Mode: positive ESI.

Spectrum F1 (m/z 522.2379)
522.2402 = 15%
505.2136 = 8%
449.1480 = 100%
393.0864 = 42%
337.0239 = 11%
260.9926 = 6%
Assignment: Tentative formulas, best first: C23H40NO10S+ (score 0.30, explains 100%). tR 57 s.

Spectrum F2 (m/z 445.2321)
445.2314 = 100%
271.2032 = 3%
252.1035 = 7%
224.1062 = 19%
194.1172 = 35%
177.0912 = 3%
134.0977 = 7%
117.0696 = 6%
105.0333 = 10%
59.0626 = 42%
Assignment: Ion formula probably C20H39NaO7P+. The call may need more than this one scan. tR 40 s.

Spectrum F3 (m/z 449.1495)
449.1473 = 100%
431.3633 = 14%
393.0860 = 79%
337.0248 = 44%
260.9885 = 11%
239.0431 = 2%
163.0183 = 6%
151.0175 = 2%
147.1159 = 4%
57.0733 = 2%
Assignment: Precursor loses C4H8 to 393.0860. Ion formula probably C19H31O8P2+. This scan alone may not settle the call. tR 56 s.
Ranked candidates for C19H30O8P2 [M+H]+: 0.32 CC(C)(C)c1ccc(OP2(=O)OCC3(COP(=O)(O)OC3)CO2)c(C(C)(C)C)c1; 0.68 none of these

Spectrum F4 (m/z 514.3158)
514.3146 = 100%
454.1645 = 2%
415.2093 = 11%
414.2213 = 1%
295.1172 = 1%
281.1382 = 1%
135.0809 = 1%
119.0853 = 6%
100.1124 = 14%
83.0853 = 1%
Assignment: Small ions: 119.0853 C9H11+, 100.1124 C6H14N+, 83.0853 C6H11+. Tentative formulas, best first: C30H44NO6+ (score 0.58, explains 92%). tR 41 s.

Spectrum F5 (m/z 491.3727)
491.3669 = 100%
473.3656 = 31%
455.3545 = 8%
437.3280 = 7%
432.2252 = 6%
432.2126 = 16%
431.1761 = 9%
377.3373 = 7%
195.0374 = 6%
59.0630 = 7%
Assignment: Precursor loses H2O to 473.3656, 2 H2O to 455.3545. tR 67 s.

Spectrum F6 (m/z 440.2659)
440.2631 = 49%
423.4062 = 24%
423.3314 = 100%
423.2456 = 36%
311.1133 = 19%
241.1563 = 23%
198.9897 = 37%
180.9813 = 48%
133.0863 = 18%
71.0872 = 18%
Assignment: Ion formula probably C20H42NO7S+. This scan alone may not settle the call. tR 62 s.

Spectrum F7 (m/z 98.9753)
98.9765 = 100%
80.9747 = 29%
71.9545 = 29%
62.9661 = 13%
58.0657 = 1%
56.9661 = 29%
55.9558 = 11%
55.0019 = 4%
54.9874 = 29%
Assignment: Likely inorganic or metal-containing ion. tR 63 s.

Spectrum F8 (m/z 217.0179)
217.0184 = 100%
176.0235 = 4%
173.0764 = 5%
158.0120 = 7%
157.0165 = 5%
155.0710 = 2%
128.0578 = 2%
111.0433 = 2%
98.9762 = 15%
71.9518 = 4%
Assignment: Reads as iron adduct ion (FeC10H11NO+). tR 81 s.

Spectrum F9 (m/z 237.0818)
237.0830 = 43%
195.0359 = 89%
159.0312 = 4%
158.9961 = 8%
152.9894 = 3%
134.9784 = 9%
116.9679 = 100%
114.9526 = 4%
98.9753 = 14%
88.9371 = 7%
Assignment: Reads as calcium adduct ion (CaC8H21O3S+). tR 61 s.

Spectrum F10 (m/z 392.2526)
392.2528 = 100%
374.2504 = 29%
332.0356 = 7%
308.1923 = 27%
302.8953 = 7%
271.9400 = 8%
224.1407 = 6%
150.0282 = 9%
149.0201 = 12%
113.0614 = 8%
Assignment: Ion formula probably C21H34N3O4+. This scan alone may not settle the call. tR 54 s.

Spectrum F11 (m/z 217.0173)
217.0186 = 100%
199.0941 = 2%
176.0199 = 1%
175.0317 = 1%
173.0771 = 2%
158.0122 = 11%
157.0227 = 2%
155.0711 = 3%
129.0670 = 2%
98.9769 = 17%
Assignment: Reads as iron adduct ion (FeC10H11NO+). tR 61 s.

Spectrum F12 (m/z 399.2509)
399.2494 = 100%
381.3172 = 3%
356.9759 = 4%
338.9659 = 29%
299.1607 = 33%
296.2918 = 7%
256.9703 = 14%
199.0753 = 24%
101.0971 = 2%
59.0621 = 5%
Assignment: [M+H]+ of C18H39O7P; best candidate, uncertain: Tri(butoxyethyl)phosphate, CCCCOCCOP(=O)(OCCOCCCC)OCCOCCCC. tR 74 s.

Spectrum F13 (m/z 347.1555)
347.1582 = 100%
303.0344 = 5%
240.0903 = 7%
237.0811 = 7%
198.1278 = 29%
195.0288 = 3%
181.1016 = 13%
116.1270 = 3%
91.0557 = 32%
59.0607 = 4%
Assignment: Ion formula probably C22H23N2S+. This scan alone may not settle the call. tR 55 s.

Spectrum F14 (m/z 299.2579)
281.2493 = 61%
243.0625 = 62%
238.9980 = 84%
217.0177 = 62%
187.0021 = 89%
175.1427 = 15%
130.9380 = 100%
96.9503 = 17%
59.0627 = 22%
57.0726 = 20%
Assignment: Precursor loses H2O to 281.2493. tR 64 s.

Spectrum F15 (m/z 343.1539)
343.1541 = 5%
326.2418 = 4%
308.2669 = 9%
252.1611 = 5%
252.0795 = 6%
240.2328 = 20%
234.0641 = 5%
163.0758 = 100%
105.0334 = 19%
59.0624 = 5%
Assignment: [M+H]+ of C20H22O5; best candidate, uncertain: Di(propylene glycol) dibenzoate, CC(COCC(C)OC(=O)c1ccccc1)OC(=O)c1ccccc1. This scan alone may not settle the call. tR 62 s.
Ranked candidates for C20H22O5 [M+H]+: 0.57 Di(propylene glycol) dibenzoate, CC(COCC(C)OC(=O)c1ccccc1)OC(=O)c1ccccc1; 0.10 2-(2-benzoyloxypropoxy)propyl benzoate, CC(COC(=O)c1ccccc1)OCC(C)OC(=O)c1ccccc1; 0.09 3-(3-benzoyloxypropoxy)propyl benzoate, O=C(OCCCOCCCOC(=O)c1ccccc1)c1ccccc1; 0.08 2-(1-benzoyloxypropan-2-yloxy)propyl benzoate, CC(COC(=O)c1ccccc1)OC(C)COC(=O)c1ccccc1; 0.16 none of these

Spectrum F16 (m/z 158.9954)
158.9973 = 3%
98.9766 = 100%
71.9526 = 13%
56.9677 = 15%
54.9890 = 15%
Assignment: Likely inorganic or metal-containing ion. tR 73 s.

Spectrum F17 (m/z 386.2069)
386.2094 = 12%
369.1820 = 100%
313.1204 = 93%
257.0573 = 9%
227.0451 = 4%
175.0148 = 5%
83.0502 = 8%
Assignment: Precursor loses NH3 to 369.1820. Ion formula probably C19H33NO5P+. tR 51 s.

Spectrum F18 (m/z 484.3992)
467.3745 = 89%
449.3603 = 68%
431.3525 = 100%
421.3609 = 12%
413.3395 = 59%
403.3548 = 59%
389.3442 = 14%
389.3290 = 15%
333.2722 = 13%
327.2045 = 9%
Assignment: Precursor loses NH3 to 467.3745. Ion formula probably C28H54NO5+. tR 64 s.

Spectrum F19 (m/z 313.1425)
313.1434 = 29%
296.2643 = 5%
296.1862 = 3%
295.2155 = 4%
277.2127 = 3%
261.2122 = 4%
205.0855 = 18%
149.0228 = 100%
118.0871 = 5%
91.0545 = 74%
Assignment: Peaks explained: 205.0855 C12H13O3+, 149.0228 C8H5O3+, 91.0545 C7H7+. Likely Benzyl butyl phthalate, CCCCOC(=O)c1ccccc1C(=O)OCc1ccccc1 or a close isomer (C19H20O4, [M+H]+). tR 66 s.
Ranked candidates for C19H20O4 [M+H]+: 0.46 Benzyl butyl phthalate, CCCCOC(=O)c1ccccc1C(=O)OCc1ccccc1; 0.54 none of these

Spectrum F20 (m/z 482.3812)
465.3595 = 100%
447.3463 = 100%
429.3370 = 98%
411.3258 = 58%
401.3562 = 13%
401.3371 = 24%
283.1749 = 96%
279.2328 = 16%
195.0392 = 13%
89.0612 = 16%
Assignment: Precursor loses H2O + NH3 to 447.3463. Main product ions: 465.3595 C28H49O5+, 447.3463 C28H47O4+, 429.3370 C28H45O3+. C28H52NO5+; most likely C28H48O5 as [M+NH4]+. No structure assigned. tR 57 s.

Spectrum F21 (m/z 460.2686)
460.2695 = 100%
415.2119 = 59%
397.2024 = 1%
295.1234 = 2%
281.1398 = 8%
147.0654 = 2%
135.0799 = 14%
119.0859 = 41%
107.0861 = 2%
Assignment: Precursor loses C2H7N to 415.2119. Peaks explained: 415.2119 C24H31O6+, 135.0799 C9H11O+, 119.0859 C9H11+. Ion formula probably C26H38NO6+. tR 41 s.

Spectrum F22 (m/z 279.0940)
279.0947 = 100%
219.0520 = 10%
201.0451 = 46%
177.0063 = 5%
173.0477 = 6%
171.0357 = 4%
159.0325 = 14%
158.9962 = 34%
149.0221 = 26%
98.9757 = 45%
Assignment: Composition C18H16OP+; not identified further. tR 63 s.

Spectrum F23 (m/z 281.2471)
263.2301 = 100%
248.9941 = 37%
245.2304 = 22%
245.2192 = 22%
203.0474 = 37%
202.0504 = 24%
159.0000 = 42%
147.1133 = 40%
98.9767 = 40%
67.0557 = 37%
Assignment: No annotation. tR 64 s.

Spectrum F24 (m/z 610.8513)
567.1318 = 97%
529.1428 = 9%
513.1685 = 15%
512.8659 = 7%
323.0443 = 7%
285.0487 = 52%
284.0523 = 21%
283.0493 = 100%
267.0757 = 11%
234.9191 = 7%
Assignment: Likely inorganic or metal-containing ion. This scan alone may not settle the call. tR 29 s.

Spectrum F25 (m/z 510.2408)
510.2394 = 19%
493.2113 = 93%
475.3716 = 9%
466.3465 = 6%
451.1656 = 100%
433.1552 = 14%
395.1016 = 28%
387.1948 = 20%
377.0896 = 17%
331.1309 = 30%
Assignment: Ion formula probably C22H42NO8P2+. This scan alone may not settle the call. tR 51 s.

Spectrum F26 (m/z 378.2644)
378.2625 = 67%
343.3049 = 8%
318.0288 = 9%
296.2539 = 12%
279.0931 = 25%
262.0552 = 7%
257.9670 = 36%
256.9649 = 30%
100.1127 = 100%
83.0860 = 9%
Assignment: Ion formula probably C22H36NO4+. tR 72 s.

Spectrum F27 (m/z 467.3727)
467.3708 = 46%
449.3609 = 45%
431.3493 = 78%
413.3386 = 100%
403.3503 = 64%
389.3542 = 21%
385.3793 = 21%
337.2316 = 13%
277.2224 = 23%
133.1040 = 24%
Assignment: Precursor loses H2O to 449.3609. Ion formula probably C28H51O5+. This scan alone may not settle the call. tR 64 s.

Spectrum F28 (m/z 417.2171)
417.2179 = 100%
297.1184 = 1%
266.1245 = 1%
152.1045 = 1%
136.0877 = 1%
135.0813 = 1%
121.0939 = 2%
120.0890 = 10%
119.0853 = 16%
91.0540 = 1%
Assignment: Small ions: 135.0813 C9H11O+, 119.0853 C9H11+. tR 38 s.

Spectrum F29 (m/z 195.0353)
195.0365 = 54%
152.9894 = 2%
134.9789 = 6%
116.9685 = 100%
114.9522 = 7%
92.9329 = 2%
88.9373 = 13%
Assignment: Likely inorganic or metal-containing ion. tR 53 s.

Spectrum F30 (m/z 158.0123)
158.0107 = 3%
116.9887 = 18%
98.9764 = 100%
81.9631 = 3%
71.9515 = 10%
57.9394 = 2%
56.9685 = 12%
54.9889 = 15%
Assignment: Likely inorganic or metal-containing ion. tR 81 s.

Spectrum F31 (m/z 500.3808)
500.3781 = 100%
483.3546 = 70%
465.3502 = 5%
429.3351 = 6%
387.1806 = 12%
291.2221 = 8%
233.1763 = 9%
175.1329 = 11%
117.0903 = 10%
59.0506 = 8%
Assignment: Precursor loses NH3 to 483.3546. [M+NH4]+ of C24H50O9; a weak lead is PPG (8), CC(O)COC(C)COC(C)COC(C)COC(C)COC(C)COC(C)COC(C)CO or something close to it. Likely class: Organooxygen compounds. tR 34 s.
Ranked candidates for C24H50O9 [M+NH4]+: 0.19 PPG (8), CC(O)COC(C)COC(C)COC(C)COC(C)COC(C)COC(C)COC(C)CO; 0.07 CC(O)COC(C)COC(C)COC(C)COCC(C)OCC(C)OCC(C)OCC(C)O; 0.06 OCCCOCCCOCCCOCCCOCCCOCCCOCCCOCCCO; 0.68 none of these

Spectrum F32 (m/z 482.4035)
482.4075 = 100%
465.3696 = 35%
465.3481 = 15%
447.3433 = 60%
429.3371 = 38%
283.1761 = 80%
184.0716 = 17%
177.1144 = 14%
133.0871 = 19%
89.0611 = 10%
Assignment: Composition C25H56NO7+; not identified further. This scan alone may not settle the call. tR 70 s.

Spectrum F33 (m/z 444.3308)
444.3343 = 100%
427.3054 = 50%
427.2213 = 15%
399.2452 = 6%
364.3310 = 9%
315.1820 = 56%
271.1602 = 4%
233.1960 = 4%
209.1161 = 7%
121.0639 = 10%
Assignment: Precursor loses NH3 to 427.3054. [M+NH4]+ of C24H42O6; best candidate, uncertain: CC(C)(C)CC(C)(C)c1ccc(OCCOCCOCCOCCOCCO)cc1. This scan alone may not settle the call. tR 78 s.
Ranked candidates for C24H42O6 [M+NH4]+: 0.65 CC(C)(C)CC(C)(C)c1ccc(OCCOCCOCCOCCOCCO)cc1; 0.35 none of these

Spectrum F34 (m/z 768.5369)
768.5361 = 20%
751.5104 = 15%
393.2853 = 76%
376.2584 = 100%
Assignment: Precursor loses NH3 to 751.5104. [2M+NH4]+ of C21H33N3O3; best candidate, uncertain: CC(C)(C)C(=O)Nc1cc(NC(=O)C(C)(C)C)cc(NC(=O)C(C)(C)C)c1. Another ion of the same compound would help confirm this. tR 36 s.

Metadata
Organism or sample type: Homo sapiens
Sample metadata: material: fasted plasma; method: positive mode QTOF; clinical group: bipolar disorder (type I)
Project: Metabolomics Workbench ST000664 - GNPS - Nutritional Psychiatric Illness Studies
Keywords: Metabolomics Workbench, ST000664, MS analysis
